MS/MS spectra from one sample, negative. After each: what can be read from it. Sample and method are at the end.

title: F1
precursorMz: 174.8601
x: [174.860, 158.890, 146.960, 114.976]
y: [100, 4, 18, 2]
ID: Reads as inorganic or metal-containing ion. A better scan would help confirm this. Retention 30.7 min. CE 21.5.

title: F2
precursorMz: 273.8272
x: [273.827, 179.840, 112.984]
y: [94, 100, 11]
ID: Reads as inorganic or metal-containing ion. A better scan would help confirm this. Retention 30.8 min. CE 21.5.

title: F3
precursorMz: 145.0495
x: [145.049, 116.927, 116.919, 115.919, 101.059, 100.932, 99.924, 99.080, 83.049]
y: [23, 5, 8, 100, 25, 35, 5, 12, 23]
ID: Reads as inorganic or metal-containing ion. A better scan would help confirm this. The spectrum may be mixed. Retention 30.8 min. CE 21.5.

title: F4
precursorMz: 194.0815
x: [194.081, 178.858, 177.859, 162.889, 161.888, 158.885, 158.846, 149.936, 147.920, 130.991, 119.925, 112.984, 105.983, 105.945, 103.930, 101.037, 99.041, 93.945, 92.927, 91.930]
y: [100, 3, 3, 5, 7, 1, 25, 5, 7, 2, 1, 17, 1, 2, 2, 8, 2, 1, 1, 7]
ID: Reads as inorganic or metal-containing ion. A better scan would help confirm this. The spectrum may be mixed. Retention 30.8 min. CE 21.5.

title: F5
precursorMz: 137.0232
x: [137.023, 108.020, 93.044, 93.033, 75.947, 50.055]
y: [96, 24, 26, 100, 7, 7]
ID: Losses from the precursor: CO2 to 93.033. No confident formula. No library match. Retention 30.8 min. CE 21.5.

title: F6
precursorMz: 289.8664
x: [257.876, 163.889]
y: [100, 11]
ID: Reads as inorganic or metal-containing ion. A better scan would help confirm this. Retention 30.8 min. CE 21.5.

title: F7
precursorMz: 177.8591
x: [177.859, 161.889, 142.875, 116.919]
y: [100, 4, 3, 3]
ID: Reads as inorganic or metal-containing ion. A better scan would help confirm this. Retention 30.8 min. CE 21.5.

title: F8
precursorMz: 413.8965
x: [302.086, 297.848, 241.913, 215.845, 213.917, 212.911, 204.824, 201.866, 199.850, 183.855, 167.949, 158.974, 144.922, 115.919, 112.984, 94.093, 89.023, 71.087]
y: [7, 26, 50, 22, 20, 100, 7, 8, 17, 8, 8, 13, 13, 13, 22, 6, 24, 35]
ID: Reads as inorganic or metal-containing ion. Retention 30.8 min. CE 21.5.

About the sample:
Source: Solanum lycopersicum
MS platform: Thermo Q Exactive Plus Orbitrap
Preparation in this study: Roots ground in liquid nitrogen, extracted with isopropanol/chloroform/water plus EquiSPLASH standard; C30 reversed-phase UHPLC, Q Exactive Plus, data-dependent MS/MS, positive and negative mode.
This injection: material: roots; treatment: hypoxia (48 h waterlogging); extract: isopropanol/chloroform/methanol lipid extraction; strain: Moneymaker; method: C30 reversed phase, negative mode
Dataset: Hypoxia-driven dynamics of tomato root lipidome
